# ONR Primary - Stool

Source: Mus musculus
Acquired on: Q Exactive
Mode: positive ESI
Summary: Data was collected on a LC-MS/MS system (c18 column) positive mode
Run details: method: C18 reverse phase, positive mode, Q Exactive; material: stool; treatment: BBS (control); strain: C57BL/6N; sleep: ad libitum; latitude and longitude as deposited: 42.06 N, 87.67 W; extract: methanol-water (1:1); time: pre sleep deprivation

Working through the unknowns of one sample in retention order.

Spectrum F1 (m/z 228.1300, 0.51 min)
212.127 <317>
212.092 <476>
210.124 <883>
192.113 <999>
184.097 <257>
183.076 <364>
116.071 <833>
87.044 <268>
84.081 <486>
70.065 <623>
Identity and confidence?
By mass alone: 116.071 C5H10NO2+, 84.081 C5H10N+. Formula: undetermined. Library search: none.

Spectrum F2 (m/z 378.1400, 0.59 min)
355.807 <36>
355.126 <36>
302.027 <47>
186.076 <45> = C8H12NO4+
168.066 <254> = C8H10NO3+
138.055 <999> = C7H8NO2+
126.055 <72> = C6H8NO2+
86.097 <45> = C5H12N+
84.081 <215> = C5H10N+
70.065 <62> = C4H8N+
Identity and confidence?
Tentative composition C15H24NO10+. A better scan would help confirm this. Estimated probability 0.53.

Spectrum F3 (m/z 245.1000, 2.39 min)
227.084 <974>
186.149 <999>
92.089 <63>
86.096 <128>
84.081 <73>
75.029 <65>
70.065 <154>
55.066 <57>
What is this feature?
By mass alone: 86.096 C5H12N+, 84.081 C5H10N+, 70.065 C4H8N+. Formula: undetermined. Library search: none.

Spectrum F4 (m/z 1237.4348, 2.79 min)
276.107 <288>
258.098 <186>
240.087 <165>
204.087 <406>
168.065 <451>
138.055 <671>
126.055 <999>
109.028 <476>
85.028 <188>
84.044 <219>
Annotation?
By mass alone: 168.065 C8H10NO3+, 138.055 C7H8NO2+, 126.055 C6H8NO2+, 109.028 C6H5O2+, 85.028 C4H5O2+, 84.044 C4H6NO+. Formula: undetermined. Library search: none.

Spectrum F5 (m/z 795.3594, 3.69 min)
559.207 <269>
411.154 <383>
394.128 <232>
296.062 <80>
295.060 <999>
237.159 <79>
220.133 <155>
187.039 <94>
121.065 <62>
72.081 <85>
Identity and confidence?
By mass alone: 121.065 C8H9O+, 72.081 C4H10N+. Formula: undetermined. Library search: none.

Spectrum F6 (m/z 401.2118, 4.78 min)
336.193 <311> = C19H28O5+•
319.226 <366>
308.167 <999> = C17H26NO2S+ (C2H7NO3 lost)
280.173 <455> = C16H26NOS+
223.169 <211> = C14H23O2+
222.185 <953> = C14H24NO+
179.049 <351>
162.022 <250> = C5H8NO3S+
104.071 <220> = C4H10NO2+
81.070 <268> = C6H9+
What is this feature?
C19H33N2O5S+; most likely C19H32N2O5S as [M+H]+. No structure assigned. Likely class: Carboxylic acids and derivatives. Estimated probability 0.76.

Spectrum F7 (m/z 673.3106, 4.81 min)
673.307 <495> = precursor
598.430 <70>
473.216 <999> = C25H30N4NaO4+
326.147 <891>
246.872 <64>
227.081 <257> = C13H11N2O2+
188.068 <225> = C9H11NNaO2+
181.074 <835> = C10H10N2Na+
89.107 <51> = C4H13N2+
87.938 <57>
Which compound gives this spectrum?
C37H42N6NaO5+; most likely C37H42N6O5 as [M+Na]+. No structure assigned. Estimated probability 0.85.

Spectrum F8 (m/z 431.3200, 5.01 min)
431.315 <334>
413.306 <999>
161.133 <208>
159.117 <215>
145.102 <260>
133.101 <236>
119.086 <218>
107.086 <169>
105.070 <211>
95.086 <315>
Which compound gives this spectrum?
By mass alone: 161.133 C12H17+, 159.117 C12H15+, 145.102 C11H13+, 133.101 C10H13+, 119.086 C9H11+, 107.086 C8H11+, 105.070 C8H9+, 95.086 C7H11+. Formula: undetermined. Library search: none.

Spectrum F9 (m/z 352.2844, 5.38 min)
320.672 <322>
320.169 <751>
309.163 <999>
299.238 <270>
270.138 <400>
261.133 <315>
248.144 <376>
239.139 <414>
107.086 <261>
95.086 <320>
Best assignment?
Tentative composition C21H38NO3+. Some main peaks are unassigned, so the spectrum may be mixed.

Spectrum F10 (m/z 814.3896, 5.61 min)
614.298 <309>
568.285 <101>
467.227 <697>
421.220 <440>
368.158 <999>
322.153 <263> = C17H21N3NaO2+
298.732 <73>
227.079 <300> = C11H12N2NaO2+
227.045 <80> = C12H7N2O3+
182.078 <95>
Best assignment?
C44H53N7NaO7+; most likely C44H53N7O7 as [M+Na]+. No structure assigned. Estimated probability 0.81.

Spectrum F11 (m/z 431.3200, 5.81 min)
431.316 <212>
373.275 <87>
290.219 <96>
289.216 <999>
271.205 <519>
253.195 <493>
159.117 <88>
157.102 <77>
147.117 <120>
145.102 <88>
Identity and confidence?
By mass alone: 159.117 C12H15+, 157.102 C12H13+, 147.117 C11H15+. Formula: undetermined. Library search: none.

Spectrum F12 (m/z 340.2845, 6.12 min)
340.285 <744> = precursor
322.274 <258> = C20H36NO2+ (H2O lost)
280.264 <298> = C18H34NO+ (C2H4O2 lost)
262.253 <466> = C18H32N+ (C2H6O3 lost)
133.101 <167> = C10H13+
107.085 <182> = C8H11+
102.055 <237> = C4H8NO2+
95.085 <229> = C7H11+
81.070 <226> = C6H9+
60.045 <999> = C2H6NO+
Best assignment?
Tentatively the lipid Cer 20:2;O2 (C20H37NO3, [M+H]+). Estimated probability 0.57.

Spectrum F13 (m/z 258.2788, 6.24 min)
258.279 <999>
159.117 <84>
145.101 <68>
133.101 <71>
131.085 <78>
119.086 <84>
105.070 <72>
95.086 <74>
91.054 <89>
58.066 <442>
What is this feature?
Tentative composition C16H36NO+.

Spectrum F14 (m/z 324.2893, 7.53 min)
292.186 <56>
291.688 <196>
283.285 <61>
282.279 <999> = C18H36NO+ (C2H2O lost)
280.177 <168>
250.156 <75>
185.078 <69>
133.100 <57>
93.070 <63> = C7H9+
86.060 <123> = C4H8NO+
Identity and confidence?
The ion is C20H38NO2+. A better scan would help confirm this. Estimated probability 0.94.

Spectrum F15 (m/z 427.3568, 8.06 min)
427.357 <197> = precursor
409.346 <242> = C29H45O+ (H2O lost)
215.180 <255> = C16H23+
201.164 <323> = C15H21+
175.148 <215> = C13H19+
165.091 <999> = C10H13O2+
121.101 <207> = C9H13+
95.085 <263> = C7H11+
81.070 <205> = C6H9+
69.070 <262> = C5H9+
What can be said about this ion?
[M+H]+ of C29H46O2; best candidate, uncertain: CC(C)=CCCC(C)=CCCC(C)CCCC1(C)CCc2c(C)c(O)c(C)c(C)c2O1. Estimated probability 0.54.
Ranked candidates for C29H46O2 [M+H]+: 0.54 CC(C)=CCCC(C)=CCCC(C)CCCC1(C)CCc2c(C)c(O)c(C)c(C)c2O1; 0.07 CC(C)=CCCC(C)=CCCC(C)=CCCC(C)CCc1c(C)c(O)c(C)c(C)c1O; 0.04 C=CC(C(C)CCC=C(C)CCCC(C)C)C1(C)CCc2c(C)c(O)c(C)c(C)c2O1; 0.35 other
